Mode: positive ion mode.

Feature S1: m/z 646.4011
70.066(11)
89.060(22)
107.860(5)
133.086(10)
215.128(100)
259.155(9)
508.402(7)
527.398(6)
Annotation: Best ion formula, uncertain: C29H60NO14+. Retention time: 4.1 min.
Peaks: 89.060 C4H9O2+; 133.086 C6H13O3+; 215.128 C11H19O4+; 259.155 C13H23O5+
Structure candidates for C29H56O14 [M+NH4]+, most likely first: 0.13 C#CCOCCOCCOCCOCCOCCOCCOCCOCCOCCOCCOCCOCCOCCO; 0.09 O=C(O)CCCCCCCC(=O)OCCOCCOCCOCCOCCOCCOCCOCCOCCOCCO (in silico); 0.06 CC=C(C)C(=O)OCCOCCOCCOCCOCCOCCOCCOCCOCCOCCOCCOCCO; 0.72 something else

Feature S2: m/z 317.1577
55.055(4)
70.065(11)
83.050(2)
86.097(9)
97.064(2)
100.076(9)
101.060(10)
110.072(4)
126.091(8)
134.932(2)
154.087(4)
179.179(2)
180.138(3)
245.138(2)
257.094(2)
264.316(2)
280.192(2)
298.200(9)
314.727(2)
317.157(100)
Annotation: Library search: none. No confident formula. By mass alone: 154.087 C8H12NO2+, 126.091 C7H12NO+, 110.072 C5H8N3+, 101.060 C5H9O2+, 100.076 C5H10NO+, 86.097 C5H12N+, 83.050 C5H7O+, 70.065 C4H8N+. Retention time: 2.8 min.

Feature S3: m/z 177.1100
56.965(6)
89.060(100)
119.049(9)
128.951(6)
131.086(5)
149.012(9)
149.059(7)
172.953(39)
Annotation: Possibly a dimer of the ion at 89.060. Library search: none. No confident formula. Retention time: 0.8 min.

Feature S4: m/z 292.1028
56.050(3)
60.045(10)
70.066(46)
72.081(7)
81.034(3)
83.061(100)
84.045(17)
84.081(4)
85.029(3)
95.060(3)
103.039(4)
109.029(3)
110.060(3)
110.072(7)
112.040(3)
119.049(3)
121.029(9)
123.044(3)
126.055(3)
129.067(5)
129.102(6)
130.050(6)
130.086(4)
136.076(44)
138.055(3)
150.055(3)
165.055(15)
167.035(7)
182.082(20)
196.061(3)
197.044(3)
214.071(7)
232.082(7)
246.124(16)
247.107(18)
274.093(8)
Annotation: Best ion formula, uncertain: C11H18NO8+. A better scan would help confirm this. Retention time: 0.4 min.
Peaks: 60.045 C2H6NO+; 70.066 C4H8N+; 72.081 C4H10N+; 84.045 C4H6NO+; 121.029 C7H5O2+; 130.050 C5H8NO3+; 136.076 C8H10NO+; 165.055 C9H9O3+; 167.035 C8H7O4+; 182.082 C9H12NO3+; 214.071 C9H12NO5+ (C2H6O3 lost); 232.082 C9H14NO6+ (C2H4O2 lost); 274.093 C11H16NO7+ (H2O lost)
Structure candidates, most likely first: 0.19 N-acetylneuraminate, CC(=O)NC1C(O)CC(O)(C(=O)O)OC1C(O)C(O)CO as [M+H-H2O]+; 0.08 5-N-Acetyl-2-deoxy-2,3-didehydro-neuraminic acid, CC(=O)NC1C(O)C=C(C(=O)O)OC1C(O)C(O)CO as [M+H]+; 0.04 CC(=O)NC1C2CC(O)(OC1C(O)C(O)CO)C(=O)O2 as [M+H]+; 0.04 CC(=O)NC1C2CC(O)(C(=O)O)OC1C(O)C(CO)O2 as [M+H]+; 0.03 CC(=O)NC1C(O)CC2(O)OC1C(C(O)CO)OC2=O as [M+H]+; 0.62 something else

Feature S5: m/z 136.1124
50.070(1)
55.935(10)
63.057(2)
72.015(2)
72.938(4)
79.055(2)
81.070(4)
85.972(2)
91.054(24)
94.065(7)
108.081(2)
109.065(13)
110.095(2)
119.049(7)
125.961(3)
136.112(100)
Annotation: Ion formula C9H14N+; adduct and structure open. Retention time: 1.2 min.

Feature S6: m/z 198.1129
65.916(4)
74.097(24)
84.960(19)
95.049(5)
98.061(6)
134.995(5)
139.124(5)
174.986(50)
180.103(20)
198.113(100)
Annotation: Ion formula C10H16NO3+; adduct and structure open. A better scan would help confirm this. Retention time: 1.1 min.

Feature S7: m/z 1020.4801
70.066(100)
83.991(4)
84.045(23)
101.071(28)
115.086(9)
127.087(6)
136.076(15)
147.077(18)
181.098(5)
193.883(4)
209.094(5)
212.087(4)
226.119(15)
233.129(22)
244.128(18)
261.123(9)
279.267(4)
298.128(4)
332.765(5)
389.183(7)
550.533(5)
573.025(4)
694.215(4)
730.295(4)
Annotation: Best ion formula, uncertain: C48H66N11O14+. Retention time: 2.5 min.
Peaks: 70.066 C4H8N+; 84.045 C4H6NO+; 101.071 C4H9N2O+; 115.086 C5H11N2O+; 127.087 C6H11N2O+; 136.076 C8H10NO+; 147.077 C5H11N2O3+; 181.098 C9H13N2O2+; 226.119 C10H16N3O3+; 233.129 C13H17N2O2+; 244.128 C8H16N6O3+•; 261.123 C14H17N2O3+; 694.215 C35H36NO14+

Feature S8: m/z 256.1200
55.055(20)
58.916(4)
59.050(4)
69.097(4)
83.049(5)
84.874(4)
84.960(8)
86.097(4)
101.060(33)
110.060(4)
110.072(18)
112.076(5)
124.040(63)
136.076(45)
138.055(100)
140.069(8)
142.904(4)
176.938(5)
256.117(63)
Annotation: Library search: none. No confident formula. By mass alone: 138.055 C7H8NO2+, 136.076 C8H10NO+, 124.040 C6H6NO2+, 112.076 C6H10NO+, 110.072 C5H8N3+, 101.060 C5H9O2+. Retention time: 0.6 min.

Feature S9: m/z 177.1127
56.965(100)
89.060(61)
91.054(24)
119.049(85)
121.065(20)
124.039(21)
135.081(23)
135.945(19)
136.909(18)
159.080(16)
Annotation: Best ion formula, uncertain: C8H17O4+. Retention time: 2.5 min.

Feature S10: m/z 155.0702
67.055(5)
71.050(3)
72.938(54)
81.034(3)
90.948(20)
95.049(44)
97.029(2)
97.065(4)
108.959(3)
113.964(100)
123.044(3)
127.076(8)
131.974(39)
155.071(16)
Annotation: Ion formula C8H11O3+; adduct and structure open. Much of the strong signal is not assigned to this ion. Retention time: 3.6 min.

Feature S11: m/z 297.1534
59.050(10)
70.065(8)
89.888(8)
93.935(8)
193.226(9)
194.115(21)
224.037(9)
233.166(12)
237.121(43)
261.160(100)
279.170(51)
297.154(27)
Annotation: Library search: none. No confident formula. By mass alone: 70.065 C4H8N+, 59.050 C3H7O+. Retention time: 2.6 min.

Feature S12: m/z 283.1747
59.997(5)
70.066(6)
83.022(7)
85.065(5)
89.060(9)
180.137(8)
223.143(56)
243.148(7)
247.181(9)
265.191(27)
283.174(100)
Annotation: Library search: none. No confident formula. By mass alone: 89.060 C4H9O2+, 85.065 C5H9O+, 70.066 C4H8N+. Retention time: 2.7 min.

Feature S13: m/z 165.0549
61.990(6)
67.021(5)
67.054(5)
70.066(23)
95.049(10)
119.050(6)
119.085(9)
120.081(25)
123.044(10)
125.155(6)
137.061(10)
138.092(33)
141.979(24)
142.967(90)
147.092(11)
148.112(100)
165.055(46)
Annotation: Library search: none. No confident formula. By mass alone: 123.044 C7H7O2+, 95.049 C6H7O+. Retention time: 1.1 min.

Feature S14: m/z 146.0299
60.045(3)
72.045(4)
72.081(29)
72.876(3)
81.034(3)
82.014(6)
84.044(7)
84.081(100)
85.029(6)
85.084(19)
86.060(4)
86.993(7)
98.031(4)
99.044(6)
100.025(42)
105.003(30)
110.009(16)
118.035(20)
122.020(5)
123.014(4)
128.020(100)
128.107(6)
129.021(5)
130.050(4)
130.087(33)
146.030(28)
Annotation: Probably not a sample metabolite as such: magnesium adduct ion, MgC3H8NO4+. Retention time: 0.2 min.

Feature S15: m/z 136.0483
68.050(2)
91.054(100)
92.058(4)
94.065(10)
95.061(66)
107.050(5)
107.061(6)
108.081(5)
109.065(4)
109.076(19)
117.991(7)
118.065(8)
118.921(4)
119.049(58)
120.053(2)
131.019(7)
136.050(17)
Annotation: Ion formula C4H7N3NaO+; adduct and structure open. Another ion of the same compound would help confirm this. Much of the strong signal is not assigned to this ion. Retention time: 0.3 min.

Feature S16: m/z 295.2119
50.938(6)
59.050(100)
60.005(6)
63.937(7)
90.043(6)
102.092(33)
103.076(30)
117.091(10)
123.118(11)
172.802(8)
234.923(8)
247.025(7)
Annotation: Best ion formula, uncertain: C14H31O6+. A better scan would help confirm this. Retention time: 3.1 min.
Peaks: 59.050 C3H7O+; 103.076 C5H11O2+; 117.091 C6H13O2+; 123.118 C9H15+

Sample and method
Source: Homo sapiens
MS platform: Q Exactive
Material: saliva
Extract: 80% methanol
Time: 19:00 h
Data set: SEED - Saliva Dataset
